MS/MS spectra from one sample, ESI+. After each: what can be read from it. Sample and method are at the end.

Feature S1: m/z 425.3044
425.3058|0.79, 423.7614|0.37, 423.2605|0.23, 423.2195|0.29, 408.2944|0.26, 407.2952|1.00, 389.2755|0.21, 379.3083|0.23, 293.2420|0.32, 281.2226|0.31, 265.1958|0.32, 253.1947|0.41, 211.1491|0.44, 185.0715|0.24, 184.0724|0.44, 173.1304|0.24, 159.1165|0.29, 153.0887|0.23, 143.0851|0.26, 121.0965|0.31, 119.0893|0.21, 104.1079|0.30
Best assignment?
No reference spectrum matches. No formula scored well. Losses from the precursor: H2O to 407.2952. Low-mass fragments fit 104.1079 C5H14NO+. Retention time: 7.6 min.

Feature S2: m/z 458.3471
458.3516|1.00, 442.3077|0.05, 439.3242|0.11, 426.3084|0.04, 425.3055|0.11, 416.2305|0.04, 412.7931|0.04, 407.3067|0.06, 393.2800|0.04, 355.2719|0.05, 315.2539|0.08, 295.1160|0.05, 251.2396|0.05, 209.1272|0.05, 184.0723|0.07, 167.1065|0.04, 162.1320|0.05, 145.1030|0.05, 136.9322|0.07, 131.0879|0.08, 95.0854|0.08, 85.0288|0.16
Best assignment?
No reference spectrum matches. No formula scored well. Low-mass fragments fit 95.0854 C7H11+, 85.0288 C4H5O2+. Retention time: 7.4 min.

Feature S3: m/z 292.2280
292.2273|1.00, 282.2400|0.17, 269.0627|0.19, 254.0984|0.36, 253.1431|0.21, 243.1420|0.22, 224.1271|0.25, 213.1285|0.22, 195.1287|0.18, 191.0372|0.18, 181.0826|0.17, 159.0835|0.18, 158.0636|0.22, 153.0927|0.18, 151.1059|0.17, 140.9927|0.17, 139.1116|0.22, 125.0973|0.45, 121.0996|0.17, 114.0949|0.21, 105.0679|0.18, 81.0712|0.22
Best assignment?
Tentative composition C18H30NO2+. Much of the strong signal is not assigned to this ion. Retention time: 7.4 min.

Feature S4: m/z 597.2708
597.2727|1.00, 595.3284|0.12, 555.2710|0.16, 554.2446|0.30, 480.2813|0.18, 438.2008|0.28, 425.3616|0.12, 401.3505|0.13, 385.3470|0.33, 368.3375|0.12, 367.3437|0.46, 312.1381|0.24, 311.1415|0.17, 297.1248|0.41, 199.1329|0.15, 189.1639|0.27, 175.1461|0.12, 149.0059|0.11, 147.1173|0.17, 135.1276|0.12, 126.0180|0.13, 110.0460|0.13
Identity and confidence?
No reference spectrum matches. No formula scored well. Low-mass fragments fit 147.1173 C11H15+. Retention time: 7.5 min.

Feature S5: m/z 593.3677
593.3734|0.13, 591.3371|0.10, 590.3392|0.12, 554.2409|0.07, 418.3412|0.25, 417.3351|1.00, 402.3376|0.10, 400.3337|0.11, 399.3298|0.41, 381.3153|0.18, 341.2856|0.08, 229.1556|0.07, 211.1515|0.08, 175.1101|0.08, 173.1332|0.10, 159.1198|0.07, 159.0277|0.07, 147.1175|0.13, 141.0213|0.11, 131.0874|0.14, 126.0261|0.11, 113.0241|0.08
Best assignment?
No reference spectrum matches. No formula scored well. Low-mass fragments fit 173.1332 C13H17+, 147.1175 C11H15+, 113.0241 C5H5O3+. Retention time: 7.3 min.

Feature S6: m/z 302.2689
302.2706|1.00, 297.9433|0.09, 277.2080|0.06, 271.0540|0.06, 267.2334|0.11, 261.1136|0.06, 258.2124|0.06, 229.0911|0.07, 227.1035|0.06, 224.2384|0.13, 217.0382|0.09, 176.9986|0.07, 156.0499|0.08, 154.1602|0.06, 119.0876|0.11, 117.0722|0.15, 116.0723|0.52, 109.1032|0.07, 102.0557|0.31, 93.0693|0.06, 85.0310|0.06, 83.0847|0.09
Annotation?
Tentative composition C17H36NO3+. Retention time: 7.4 min.

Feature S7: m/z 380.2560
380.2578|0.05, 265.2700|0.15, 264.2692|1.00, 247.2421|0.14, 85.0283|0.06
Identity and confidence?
The ion is C18H39NO5P+. Much of the strong signal is not assigned to this ion. Retention time: 7.6 min.

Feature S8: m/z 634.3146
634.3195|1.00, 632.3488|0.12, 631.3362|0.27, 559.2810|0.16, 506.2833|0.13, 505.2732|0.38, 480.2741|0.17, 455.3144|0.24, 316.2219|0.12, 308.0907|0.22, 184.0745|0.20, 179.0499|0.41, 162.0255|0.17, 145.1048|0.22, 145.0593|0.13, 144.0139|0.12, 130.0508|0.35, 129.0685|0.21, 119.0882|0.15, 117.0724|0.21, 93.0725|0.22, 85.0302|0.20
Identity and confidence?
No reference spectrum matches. No formula scored well. Losses from the precursor: C5H7NO3 to 505.2732. Low-mass fragments fit 130.0508 C5H8NO3+. Retention time: 7.6 min.

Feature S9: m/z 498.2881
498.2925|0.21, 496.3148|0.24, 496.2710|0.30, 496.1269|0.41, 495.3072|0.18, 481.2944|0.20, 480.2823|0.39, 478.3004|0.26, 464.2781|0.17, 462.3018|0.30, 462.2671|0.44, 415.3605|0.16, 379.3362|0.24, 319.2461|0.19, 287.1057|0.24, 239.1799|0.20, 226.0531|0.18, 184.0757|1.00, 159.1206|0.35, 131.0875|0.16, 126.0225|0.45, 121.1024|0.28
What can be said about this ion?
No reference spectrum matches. No formula scored well. Low-mass fragments fit 121.1024 C9H13+. Retention time: 7.4 min.

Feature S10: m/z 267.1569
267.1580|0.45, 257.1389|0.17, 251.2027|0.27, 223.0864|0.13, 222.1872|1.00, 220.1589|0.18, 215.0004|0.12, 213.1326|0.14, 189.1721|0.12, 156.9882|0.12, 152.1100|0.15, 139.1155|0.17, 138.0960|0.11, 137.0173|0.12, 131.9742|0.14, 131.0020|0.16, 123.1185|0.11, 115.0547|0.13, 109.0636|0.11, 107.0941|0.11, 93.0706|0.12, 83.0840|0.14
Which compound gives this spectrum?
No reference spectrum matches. No formula scored well. Retention time: 7.3 min.

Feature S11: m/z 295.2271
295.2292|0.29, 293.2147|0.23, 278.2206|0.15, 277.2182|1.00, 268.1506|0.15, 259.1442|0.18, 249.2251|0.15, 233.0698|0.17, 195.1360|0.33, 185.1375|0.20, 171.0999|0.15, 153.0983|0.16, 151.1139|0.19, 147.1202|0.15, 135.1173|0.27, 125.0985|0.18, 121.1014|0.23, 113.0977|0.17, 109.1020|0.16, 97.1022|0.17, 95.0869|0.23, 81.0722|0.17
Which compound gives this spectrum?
The ion is C18H31O3+. Retention time: 7.5 min.

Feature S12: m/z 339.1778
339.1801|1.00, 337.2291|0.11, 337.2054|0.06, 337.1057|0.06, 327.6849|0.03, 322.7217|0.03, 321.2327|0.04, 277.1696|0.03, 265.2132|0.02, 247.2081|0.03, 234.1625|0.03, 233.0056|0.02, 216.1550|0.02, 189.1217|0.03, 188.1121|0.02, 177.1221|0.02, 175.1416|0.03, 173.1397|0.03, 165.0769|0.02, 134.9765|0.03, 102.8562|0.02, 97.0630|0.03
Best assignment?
Tentative composition C16H28NaO6+. This ion alone may not settle the call. Retention time: 7.6 min.

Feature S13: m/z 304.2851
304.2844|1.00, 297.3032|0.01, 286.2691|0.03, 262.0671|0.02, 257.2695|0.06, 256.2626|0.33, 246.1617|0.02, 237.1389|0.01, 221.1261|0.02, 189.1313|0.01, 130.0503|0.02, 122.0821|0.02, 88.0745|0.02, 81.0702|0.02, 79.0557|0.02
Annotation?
Tentative composition C17H38NO3+. A better scan would help confirm this. Retention time: 7.3 min.

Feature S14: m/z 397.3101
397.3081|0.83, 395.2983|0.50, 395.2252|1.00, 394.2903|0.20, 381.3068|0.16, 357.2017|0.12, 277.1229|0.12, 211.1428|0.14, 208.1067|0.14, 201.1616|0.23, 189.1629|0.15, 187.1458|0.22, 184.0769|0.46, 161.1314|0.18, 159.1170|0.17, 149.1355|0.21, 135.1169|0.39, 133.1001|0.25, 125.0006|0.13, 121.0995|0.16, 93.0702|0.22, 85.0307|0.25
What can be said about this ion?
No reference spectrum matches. No formula scored well. Low-mass fragments fit 159.1170 C12H15+, 135.1169 C10H15+, 93.0702 C7H9+. Retention time: 7.6 min.

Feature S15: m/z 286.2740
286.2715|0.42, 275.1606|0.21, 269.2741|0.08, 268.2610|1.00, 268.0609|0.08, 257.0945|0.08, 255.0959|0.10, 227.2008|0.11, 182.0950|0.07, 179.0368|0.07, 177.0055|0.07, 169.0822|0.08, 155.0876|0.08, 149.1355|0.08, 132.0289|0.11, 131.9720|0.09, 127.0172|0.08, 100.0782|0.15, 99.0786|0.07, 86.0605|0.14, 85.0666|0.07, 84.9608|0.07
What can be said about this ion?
The ion is C17H36NO2+. Retention time: 7.4 min.

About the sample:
Source: Mus musculus
MS platform: maXis 4G
Preparation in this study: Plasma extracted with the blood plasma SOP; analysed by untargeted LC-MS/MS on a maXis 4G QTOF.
Sample metadata: group: germ-free mouse
Title: Nobel twin study blood plasma
Tags: blood, serum, twins, NAFLD, Cirrhosis
Repository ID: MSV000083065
